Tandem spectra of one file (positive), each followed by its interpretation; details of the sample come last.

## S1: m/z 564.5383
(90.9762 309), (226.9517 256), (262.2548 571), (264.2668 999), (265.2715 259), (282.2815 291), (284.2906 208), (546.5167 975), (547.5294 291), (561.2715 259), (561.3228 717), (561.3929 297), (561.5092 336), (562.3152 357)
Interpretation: Ion C36H70NO3+, likely [M+H]+ of C36H69NO3; structure open. Much of the strong signal is not assigned to this ion. Eluted at 9.8 min.

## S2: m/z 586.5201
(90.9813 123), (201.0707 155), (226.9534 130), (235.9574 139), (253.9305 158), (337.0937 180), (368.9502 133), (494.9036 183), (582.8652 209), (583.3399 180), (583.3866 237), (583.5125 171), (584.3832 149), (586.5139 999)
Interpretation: Tentative composition C36H69NNaO3+. This ion alone may not settle the call. Much of the strong signal is not assigned to this ion. Eluted at 9.8 min.

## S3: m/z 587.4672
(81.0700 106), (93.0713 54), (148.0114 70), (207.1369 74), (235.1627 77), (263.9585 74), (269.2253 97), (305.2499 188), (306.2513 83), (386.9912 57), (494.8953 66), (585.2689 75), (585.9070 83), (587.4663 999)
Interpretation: Tentative composition C37H63O5+. A better scan would help confirm this. Eluted at 9.8 min.

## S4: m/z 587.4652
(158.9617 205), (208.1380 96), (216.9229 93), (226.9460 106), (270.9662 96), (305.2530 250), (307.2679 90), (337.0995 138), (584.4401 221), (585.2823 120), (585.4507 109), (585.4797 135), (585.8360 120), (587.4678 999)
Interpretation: Tentative composition C37H63O5+. A better scan would help confirm this. Eluted at 9.8 min.

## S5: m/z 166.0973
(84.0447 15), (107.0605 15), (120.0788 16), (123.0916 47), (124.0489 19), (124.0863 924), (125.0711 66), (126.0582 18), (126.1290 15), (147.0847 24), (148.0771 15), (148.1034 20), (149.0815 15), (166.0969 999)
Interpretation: Ion C8H12N3O+, likely [M+H]+ of C8H11N3O; structure open. Eluted at 9.8 min.
Annotated peaks: 123.0916 C7H11N2+ (HNCO lost); 124.0863 C6H10N3+ (C2H2O lost); 125.0711 C6H9N2O+ (C2H3N lost); 166.0969 C8H12N3O+ (precursor)

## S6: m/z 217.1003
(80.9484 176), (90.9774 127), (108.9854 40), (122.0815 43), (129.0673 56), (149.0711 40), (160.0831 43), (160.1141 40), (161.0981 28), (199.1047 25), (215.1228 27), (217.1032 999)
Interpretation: Reads as inorganic or metal-containing ion. A better scan would help confirm this. Eluted at 9.9 min.

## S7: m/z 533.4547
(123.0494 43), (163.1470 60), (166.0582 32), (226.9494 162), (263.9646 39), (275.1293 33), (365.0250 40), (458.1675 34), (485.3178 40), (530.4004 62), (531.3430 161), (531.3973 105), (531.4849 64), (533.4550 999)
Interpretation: Composition C32H62NaO4+; not identified further. This ion alone may not settle the call. Eluted at 10.0 min.

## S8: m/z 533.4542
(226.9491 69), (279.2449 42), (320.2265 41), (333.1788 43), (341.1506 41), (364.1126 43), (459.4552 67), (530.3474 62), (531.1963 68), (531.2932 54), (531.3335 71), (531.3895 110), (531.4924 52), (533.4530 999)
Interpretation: Tentative composition C32H62NaO4+. This ion alone may not settle the call. Eluted at 10.0 min.

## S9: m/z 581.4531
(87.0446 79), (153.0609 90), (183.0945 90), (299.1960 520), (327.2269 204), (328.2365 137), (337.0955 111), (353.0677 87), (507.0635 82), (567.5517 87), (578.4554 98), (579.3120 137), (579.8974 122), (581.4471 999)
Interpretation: Tentative composition C36H62NaO4+. A better scan would help confirm this. Eluted at 10.0 min.

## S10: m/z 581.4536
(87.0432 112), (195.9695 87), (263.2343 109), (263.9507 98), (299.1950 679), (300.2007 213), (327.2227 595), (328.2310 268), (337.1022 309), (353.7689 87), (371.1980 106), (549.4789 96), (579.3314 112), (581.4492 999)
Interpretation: Tentative composition C36H62NaO4+. A better scan would help confirm this. Eluted at 10.0 min.

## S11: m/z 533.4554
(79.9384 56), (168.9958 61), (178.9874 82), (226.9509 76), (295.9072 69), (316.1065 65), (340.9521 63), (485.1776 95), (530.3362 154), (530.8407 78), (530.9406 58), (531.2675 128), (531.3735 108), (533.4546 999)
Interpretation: Tentative composition C32H62NaO4+. This ion alone may not settle the call. Eluted at 10.0 min.

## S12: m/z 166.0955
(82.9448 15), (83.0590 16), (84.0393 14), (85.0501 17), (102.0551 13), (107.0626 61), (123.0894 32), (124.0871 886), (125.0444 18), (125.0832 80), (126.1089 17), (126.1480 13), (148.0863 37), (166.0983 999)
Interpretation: Ion C8H12N3O+, likely [M+H]+ of C8H11N3O; structure open. A better scan would help confirm this. Eluted at 10.0 min.
Annotated peaks: 124.0871 C6H10N3+ (C2H2O lost); 148.0863 C8H10N3+ (H2O lost); 166.0983 C8H12N3O+ (precursor)

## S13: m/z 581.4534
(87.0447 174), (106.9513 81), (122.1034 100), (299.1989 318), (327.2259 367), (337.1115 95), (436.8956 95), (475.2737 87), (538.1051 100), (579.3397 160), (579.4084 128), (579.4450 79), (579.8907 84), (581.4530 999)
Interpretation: Tentative composition C36H62NaO4+. A better scan would help confirm this. Eluted at 10.0 min.

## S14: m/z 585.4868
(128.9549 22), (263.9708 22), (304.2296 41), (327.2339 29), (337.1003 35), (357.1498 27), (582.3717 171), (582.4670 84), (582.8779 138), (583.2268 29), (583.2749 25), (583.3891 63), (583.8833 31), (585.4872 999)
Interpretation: Tentative composition C36H66NaO4+. A better scan would help confirm this. Eluted at 10.0 min.

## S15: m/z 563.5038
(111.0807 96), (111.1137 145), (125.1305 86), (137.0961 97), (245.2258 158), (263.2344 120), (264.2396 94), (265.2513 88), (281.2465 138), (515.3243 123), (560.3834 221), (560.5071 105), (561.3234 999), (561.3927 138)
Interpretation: Tentative composition C36H67O4+. Much of the strong signal is not assigned to this ion. Eluted at 10.1 min.

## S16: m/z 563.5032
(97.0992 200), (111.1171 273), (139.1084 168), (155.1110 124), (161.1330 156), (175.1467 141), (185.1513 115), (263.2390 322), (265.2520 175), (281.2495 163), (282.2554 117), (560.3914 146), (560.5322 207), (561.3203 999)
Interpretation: Tentative composition C36H67O4+. Eluted at 10.1 min.

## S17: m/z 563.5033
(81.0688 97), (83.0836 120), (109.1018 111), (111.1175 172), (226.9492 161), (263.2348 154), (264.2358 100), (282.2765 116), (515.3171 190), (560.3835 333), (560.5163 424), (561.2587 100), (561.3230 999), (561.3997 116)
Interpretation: Tentative composition C36H67O4+. A better scan would help confirm this. Much of the strong signal is not assigned to this ion. Eluted at 10.1 min.

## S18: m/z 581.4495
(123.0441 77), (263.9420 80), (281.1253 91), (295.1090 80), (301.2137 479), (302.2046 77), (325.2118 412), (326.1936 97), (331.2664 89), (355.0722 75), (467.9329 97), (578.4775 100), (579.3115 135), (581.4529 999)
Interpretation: Tentative composition C36H62NaO4+. A better scan would help confirm this. Eluted at 10.1 min.

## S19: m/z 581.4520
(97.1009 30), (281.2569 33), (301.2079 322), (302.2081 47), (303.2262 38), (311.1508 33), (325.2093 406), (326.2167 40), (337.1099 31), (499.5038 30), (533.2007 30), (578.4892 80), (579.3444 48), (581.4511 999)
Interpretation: Tentative composition C36H62NaO4+. A better scan would help confirm this. Eluted at 10.1 min.

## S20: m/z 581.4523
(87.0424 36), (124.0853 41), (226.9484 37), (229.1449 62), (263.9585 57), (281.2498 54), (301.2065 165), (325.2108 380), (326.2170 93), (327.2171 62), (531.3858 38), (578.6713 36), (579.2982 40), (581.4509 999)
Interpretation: Tentative composition C36H62NaO4+. A better scan would help confirm this. Eluted at 10.2 min.
Annotated peaks: 87.0424 C4H7O2+; 229.1449 C12H21O4+; 281.2498 C18H33O2+; 325.2108 C20H30NaO2+; 581.4509 C36H62NaO4+ (precursor)
Chance of each structure for C36H62O4 [M+Na]+: 5% CCCCCC=CCC=CCC=CCC=CCCCC(=O)OC(CCCCCCCCCCCCC)CC(=O)O; 5% CCCCCC=CCC=CCC=CCC=CCCCC(=O)OC(CCCCCCCCCCCCCC)C(=O)O; 4% CCCCCC=CCC=CCC=CCC=CCCCC(=O)OC(CCCCCCCC)CCCCCCC(=O)O; 3% CCCCCC=CCC=CCC=CCC=CCCCC(=O)OC(CCCCCCCCC)CCCCCC(=O)O; 3% CCCCCC=CCC=CCC=CCC=CCCCC(=O)OC(CCCCC)CCCCCCCCCC(=O)O; 80% other

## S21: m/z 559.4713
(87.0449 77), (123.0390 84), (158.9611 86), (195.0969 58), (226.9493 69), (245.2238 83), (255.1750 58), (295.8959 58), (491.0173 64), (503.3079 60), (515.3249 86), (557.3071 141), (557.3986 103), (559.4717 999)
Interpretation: Tentative composition C36H63O4+. A better scan would help confirm this. Eluted at 10.2 min.

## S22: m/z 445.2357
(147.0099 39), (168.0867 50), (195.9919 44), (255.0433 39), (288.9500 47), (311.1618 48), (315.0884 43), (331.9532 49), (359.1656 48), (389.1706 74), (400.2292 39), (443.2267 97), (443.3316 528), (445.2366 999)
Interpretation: Tentative composition C20H39NaO7P+. The call may need more than this one scan. Eluted at 10.2 min.

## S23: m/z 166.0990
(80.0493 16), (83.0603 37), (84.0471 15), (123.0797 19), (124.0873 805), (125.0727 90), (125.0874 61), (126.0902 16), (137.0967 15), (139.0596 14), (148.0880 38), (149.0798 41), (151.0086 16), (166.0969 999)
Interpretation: Ion C8H12N3O+, likely [M+H]+ of C8H11N3O; structure open. A better scan would help confirm this. Eluted at 10.3 min.
Annotated peaks: 83.0603 C4H7N2+ (C4H5NO lost); 124.0873 C6H10N3+ (C2H2O lost); 148.0880 C8H10N3+ (H2O lost); 166.0969 C8H12N3O+ (precursor)
Chance of each structure for C8H11N3O [M+H]+: 6% CC(=O)Nc1cnc(C)nc1C (in silico); 5% N-(2,5-dimethylpyrimidin-4-yl)acetamide, CC(=O)Nc1nc(C)ncc1C (in silico); 5% N-(4,6-dimethylpyrimidin-2-yl)acetamide, CC(=O)Nc1nc(C)cc(C)n1; 5% 1-(4,6-dimethyl-1,3,5-triazin-2-yl)propan-2-one, CC(=O)Cc1nc(C)nc(C)n1; 79% other

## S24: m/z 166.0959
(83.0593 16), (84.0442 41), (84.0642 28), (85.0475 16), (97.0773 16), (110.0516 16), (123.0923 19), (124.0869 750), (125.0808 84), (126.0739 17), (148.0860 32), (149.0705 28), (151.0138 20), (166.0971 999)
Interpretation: Ion C8H12N3O+, likely [M+H]+ of C8H11N3O; structure open. Eluted at 10.3 min.
Annotated peaks: 84.0442 C4H6NO+ (C4H6N2 lost); 124.0869 C6H10N3+ (C2H2O lost); 148.0860 C8H10N3+ (H2O lost); 166.0971 C8H12N3O+ (precursor)
Chance of each structure for C8H11N3O [M+H]+: 8% CC(=O)Nc1ccc(C)c(N)n1 (in silico); 4% CC(=O)Nc1cc(C)cc(N)n1 (in silico); 3% CC(=O)Nc1nc(N)ccc1C (in silico); 85% other

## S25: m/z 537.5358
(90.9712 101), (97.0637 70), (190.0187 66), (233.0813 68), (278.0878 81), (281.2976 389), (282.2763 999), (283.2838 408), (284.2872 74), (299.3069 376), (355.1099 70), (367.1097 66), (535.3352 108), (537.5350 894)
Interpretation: [M+H]+ of C34H68N2O2; a weak lead is N-[2-(hexadecanoylamino)ethyl]hexadecanamide, CCCCCCCCCCCCCCCC(=O)NCCNC(=O)CCCCCCCCCCCCCCC or something close to it. Likely class: Fatty Acyls. A better scan would help confirm this. Eluted at 10.3 min.
Annotated peaks: 97.0637 C6H9O+; 282.2763 C18H36NO+; 299.3069 C18H39N2O+; 537.5350 C34H69N2O2+ (precursor)
Chance of each structure for C34H68N2O2 [M+H]+: 59% N-[2-(hexadecanoylamino)ethyl]hexadecanamide, CCCCCCCCCCCCCCCC(=O)NCCNC(=O)CCCCCCCCCCCCCCC; 41% other

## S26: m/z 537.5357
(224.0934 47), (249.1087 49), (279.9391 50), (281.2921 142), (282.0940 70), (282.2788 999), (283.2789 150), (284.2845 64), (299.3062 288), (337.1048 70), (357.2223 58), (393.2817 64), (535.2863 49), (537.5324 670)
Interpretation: [M+H]+ of C34H68N2O2; a weak lead is N-[2-(hexadecanoylamino)ethyl]hexadecanamide, CCCCCCCCCCCCCCCC(=O)NCCNC(=O)CCCCCCCCCCCCCCC or something close to it. Likely class: Fatty Acyls. A better scan would help confirm this. Eluted at 10.3 min.
Annotated peaks: 281.2921 C18H37N2+; 282.2788 C18H36NO+; 299.3062 C18H39N2O+; 537.5324 C34H69N2O2+ (precursor)
Chance of each structure for C34H68N2O2 [M+H]+: 59% N-[2-(hexadecanoylamino)ethyl]hexadecanamide, CCCCCCCCCCCCCCCC(=O)NCCNC(=O)CCCCCCCCCCCCCCC; 41% other

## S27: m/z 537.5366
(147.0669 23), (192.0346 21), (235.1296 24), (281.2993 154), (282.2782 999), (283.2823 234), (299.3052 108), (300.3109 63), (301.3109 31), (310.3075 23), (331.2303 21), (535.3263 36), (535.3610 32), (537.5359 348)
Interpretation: [M+H]+ of C34H68N2O2; a weak lead is N-[2-(hexadecanoylamino)ethyl]hexadecanamide, CCCCCCCCCCCCCCCC(=O)NCCNC(=O)CCCCCCCCCCCCCCC or something close to it. A better scan would help confirm this. Eluted at 10.4 min.
Annotated peaks: 282.2782 C18H36NO+; 299.3052 C18H39N2O+; 537.5359 C34H69N2O2+ (precursor)
Chance of each structure for C34H68N2O2 [M+H]+: 70% N-[2-(hexadecanoylamino)ethyl]hexadecanamide, CCCCCCCCCCCCCCCC(=O)NCCNC(=O)CCCCCCCCCCCCCCC; 30% other

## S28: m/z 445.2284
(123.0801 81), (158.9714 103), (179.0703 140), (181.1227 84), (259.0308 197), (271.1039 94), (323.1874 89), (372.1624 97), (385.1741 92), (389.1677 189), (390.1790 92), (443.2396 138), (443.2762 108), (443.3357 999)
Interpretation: Neutral losses: C4H8 to 389.1677. Eluted at 10.4 min.

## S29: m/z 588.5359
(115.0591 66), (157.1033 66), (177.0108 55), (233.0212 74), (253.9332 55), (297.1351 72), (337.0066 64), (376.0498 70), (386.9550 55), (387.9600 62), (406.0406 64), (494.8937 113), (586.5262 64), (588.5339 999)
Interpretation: Tentative composition C38H70NO3+. A better scan would help confirm this. Eluted at 10.4 min.

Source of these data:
Organism or sample type: Homo sapiens
Mass spectrometer: impact
Study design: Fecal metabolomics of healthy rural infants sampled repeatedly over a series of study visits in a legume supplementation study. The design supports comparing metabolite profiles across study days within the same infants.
Run details: time: day 2; clinical group: healthy; extract: ethanol-water (9:1); material: feces; method: C18 reverse phase, ESI positive, Maxis Impact HD
Study: Malawi Legume Study
MassIVE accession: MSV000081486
